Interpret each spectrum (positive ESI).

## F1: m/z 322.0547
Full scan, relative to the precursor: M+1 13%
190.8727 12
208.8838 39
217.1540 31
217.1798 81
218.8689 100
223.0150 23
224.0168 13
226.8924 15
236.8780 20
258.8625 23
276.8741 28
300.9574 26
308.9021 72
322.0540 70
Composition C10H13KN5O5+; not identified further. This ion alone may not settle the call. Some main peaks are unassigned, so the spectrum may be mixed. RT 230 s. Collision energy 40.

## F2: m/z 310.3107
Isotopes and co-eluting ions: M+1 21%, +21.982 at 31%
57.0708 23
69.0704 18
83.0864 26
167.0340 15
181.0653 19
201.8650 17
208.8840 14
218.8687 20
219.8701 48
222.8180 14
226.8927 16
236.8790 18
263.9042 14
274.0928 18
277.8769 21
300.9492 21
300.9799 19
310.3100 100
Tentative composition C20H40NO+. This scan alone may not settle the call. Some main peaks are unassigned, so the spectrum may be mixed. RT 229 s. Collision energy 40.

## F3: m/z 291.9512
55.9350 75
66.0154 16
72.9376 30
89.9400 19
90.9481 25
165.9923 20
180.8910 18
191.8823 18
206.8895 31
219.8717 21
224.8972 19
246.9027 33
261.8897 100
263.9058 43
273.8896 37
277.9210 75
Reads as inorganic or metal-containing ion. Confidence 0.80. The spectrum may be mixed. RT 230 s. Collision energy 40.

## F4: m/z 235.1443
58.0660 5 C3H8N+ (loss of C10H11NO2)
72.0814 29 C4H10N+ (loss of C9H9NO2)
72.9379 4
86.0969 100 C5H12N+ (loss of C8H7NO2)
88.0763 7 C4H10NO+ (loss of C9H9NO)
132.9958 8
145.9911 4
146.0598 8 C9H8NO+ (loss of C4H11NO)
160.0757 16 C10H10NO+ (loss of C3H9NO)
190.0170 10
220.9071 5
235.1446 80 precursor
Tentatively CC(O)CNCCc1c[nH]c2ccc(O)cc12 or a related isomer (C13H18N2O2, [M+H]+). The call may need more than this one scan. Confidence 0.55. The spectrum may be mixed. RT 230 s. Collision energy 40.
Possible structures for C13H18N2O2 [M+H]+ (probability): CC(O)CNCCc1c[nH]c2ccc(O)cc12: 0.38; CC(CO)NCCc1c[nH]c2ccc(O)cc12: 0.03; not listed: 0.59

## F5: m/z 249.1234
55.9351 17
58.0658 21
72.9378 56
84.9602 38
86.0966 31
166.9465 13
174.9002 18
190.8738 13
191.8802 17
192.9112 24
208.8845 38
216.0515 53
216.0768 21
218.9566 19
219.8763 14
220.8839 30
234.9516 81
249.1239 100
Reads as inorganic or metal-containing ion. Confidence 0.80. The spectrum may be mixed. RT 230 s. Collision energy 40.

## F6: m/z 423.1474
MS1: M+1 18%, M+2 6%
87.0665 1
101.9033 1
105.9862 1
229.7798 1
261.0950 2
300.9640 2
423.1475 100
Tentative composition C15H28NaO12+. This scan alone may not settle the call. RT 231 s. Collision energy 40.

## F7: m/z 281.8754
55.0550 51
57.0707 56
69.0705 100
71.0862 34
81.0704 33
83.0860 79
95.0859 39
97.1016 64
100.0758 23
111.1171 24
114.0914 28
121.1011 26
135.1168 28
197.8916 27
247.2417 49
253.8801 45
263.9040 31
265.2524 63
Neutral losses: CO to 253.8801. Low-mass fragments fit 81.0704 C6H9+, 71.0862 C5H11+, 69.0705 C5H9+, 57.0707 C4H9+, 55.0550 C4H7+. Formula: undetermined. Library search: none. The spectrum may be mixed. RT 229 s. Collision energy 40.

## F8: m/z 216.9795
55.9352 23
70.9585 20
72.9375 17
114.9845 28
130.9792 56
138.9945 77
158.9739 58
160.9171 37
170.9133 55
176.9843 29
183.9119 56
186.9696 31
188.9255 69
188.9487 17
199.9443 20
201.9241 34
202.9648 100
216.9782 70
Reads as inorganic or metal-containing ion. Confidence 0.80. The spectrum may be mixed. RT 231 s. Collision energy 40.

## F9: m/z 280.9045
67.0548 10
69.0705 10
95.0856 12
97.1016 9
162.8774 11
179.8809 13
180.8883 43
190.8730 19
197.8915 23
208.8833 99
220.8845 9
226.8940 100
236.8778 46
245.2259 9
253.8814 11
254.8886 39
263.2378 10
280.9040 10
Reads as inorganic or metal-containing ion. Confidence 0.80. The spectrum may be mixed. RT 228 s. Collision energy 40.

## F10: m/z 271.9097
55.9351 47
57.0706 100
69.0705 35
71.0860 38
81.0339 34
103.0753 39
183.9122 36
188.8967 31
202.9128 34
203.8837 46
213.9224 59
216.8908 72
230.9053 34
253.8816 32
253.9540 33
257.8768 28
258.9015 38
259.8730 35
Reads as inorganic or metal-containing ion. Confidence 0.80. The spectrum may be mixed. RT 230 s. Collision energy 40.

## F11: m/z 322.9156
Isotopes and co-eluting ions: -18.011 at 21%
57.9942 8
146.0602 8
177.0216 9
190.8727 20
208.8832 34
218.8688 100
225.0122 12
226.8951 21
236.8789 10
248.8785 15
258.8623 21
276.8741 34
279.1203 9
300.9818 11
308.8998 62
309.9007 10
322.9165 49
Reads as inorganic or metal-containing ion. Confidence 0.80. RT 229 s. Collision energy 40.

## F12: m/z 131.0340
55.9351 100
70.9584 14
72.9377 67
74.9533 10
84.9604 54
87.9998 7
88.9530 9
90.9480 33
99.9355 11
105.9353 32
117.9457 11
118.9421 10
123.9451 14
Reads as inorganic or metal-containing ion. Confidence 0.80. The spectrum may be mixed. RT 230 s. Collision energy 40.

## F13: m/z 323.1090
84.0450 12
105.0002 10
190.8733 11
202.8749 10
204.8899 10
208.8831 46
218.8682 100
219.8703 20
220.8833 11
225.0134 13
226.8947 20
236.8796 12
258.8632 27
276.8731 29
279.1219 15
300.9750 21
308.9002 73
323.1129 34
Tentative composition C10H16N6NaO5+. This ion alone may not settle the call. Some main peaks are unassigned, so the spectrum may be mixed. The spectrum may be mixed. RT 229 s. Collision energy 40.

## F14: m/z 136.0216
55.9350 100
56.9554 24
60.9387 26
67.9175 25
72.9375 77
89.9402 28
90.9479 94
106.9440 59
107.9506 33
Reads as inorganic or metal-containing ion. Confidence 0.80. The spectrum may be mixed. RT 228 s. Collision energy 40.

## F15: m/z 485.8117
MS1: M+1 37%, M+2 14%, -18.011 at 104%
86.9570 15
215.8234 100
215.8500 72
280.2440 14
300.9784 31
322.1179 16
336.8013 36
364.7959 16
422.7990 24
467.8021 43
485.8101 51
Reads as inorganic or metal-containing ion. Confidence 0.65. RT 229 s. Collision energy 40.

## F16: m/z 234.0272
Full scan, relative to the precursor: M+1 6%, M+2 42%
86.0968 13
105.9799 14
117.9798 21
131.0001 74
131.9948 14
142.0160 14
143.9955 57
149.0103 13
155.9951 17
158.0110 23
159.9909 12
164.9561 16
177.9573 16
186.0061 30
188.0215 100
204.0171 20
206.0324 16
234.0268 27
Likely nickel adduct ion: NiC7H14NO4+. Confidence 0.63. RT 228 s. Collision energy 40.

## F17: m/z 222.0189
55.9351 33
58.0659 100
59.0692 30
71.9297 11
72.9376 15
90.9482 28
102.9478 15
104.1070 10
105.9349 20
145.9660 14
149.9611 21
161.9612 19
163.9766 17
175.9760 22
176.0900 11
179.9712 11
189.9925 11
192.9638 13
Reads as inorganic or metal-containing ion. Confidence 0.80. The spectrum may be mixed. RT 230 s. Collision energy 40.

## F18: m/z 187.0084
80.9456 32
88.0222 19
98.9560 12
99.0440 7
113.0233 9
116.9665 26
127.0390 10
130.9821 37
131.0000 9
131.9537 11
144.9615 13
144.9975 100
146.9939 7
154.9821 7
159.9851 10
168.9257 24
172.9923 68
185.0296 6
Neutral losses: C2H2O to 144.9975. Formula: undetermined. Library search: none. The spectrum may be mixed. RT 231 s. Collision energy 40.

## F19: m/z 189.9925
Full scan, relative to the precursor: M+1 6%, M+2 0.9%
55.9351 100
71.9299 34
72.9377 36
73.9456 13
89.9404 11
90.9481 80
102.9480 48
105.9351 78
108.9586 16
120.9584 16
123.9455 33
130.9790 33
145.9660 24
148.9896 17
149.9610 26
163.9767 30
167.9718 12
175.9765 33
Reads as inorganic or metal-containing ion. Confidence 0.80. RT 231 s. Collision energy 40.

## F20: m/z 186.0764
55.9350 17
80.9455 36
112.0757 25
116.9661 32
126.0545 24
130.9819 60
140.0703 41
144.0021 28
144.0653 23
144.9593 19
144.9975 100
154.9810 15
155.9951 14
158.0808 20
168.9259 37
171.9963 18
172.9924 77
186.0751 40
Tentative composition C8H12NO4+. This ion alone may not settle the call. Some main peaks are unassigned, so the spectrum may be mixed. The spectrum may be mixed. RT 228 s. Collision energy 40.

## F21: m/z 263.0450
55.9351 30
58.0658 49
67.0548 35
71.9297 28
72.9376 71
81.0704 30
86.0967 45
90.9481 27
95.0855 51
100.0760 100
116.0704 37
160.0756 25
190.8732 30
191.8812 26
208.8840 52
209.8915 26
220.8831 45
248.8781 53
Low-mass fragments fit 116.0704 C5H10NO2+, 100.0760 C5H10NO+, 81.0704 C6H9+, 67.0548 C5H7+, 58.0658 C3H8N+. Formula: undetermined. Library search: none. The spectrum may be mixed. RT 228 s. Collision energy 40.

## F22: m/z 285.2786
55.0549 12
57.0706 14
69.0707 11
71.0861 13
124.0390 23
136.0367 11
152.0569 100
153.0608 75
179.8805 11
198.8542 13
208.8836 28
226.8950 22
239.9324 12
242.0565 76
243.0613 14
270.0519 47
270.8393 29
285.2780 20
Tentative composition C18H37O2+. The call may need more than this one scan. The spectrum may be mixed. RT 229 s. Collision energy 40.

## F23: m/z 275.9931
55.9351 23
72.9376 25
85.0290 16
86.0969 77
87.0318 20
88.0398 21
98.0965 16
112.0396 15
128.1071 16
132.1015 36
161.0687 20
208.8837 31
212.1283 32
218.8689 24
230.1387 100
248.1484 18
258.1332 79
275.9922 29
Reads as inorganic or metal-containing ion. This scan alone may not settle the call. Confidence 0.78. The spectrum may be mixed. RT 230 s. Collision energy 40.

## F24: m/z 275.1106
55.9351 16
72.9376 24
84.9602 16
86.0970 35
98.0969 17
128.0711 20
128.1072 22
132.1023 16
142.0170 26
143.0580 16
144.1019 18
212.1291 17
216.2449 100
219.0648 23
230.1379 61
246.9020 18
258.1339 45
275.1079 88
Low-mass fragments fit 132.1023 C6H14NO2+, 128.0711 C6H10NO2+, 98.0969 C6H12N+, 86.0970 C5H12N+. Commonly read as 86.0970 (leucine or isoleucine immonium), though other structures fit. Formula: undetermined. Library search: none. The spectrum may be mixed. RT 228 s. Collision energy 40.

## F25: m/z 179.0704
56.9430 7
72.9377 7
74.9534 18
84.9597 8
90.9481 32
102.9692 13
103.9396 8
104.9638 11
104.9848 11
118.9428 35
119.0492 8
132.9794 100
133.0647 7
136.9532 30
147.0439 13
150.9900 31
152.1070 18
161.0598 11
Tentative composition C10H11O3+. The call may need more than this one scan. Some main peaks are unassigned, so the spectrum may be mixed. The spectrum may be mixed. RT 228 s. Collision energy 40.

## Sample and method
Organism: Triticum aestivum
Acquired on: Thermo Q Exactive HF-X Orbitrap
Material: grain
Extract: 80% methanol
Strain: Zhengmai 7698
Method: positive polarity, C18
Sample: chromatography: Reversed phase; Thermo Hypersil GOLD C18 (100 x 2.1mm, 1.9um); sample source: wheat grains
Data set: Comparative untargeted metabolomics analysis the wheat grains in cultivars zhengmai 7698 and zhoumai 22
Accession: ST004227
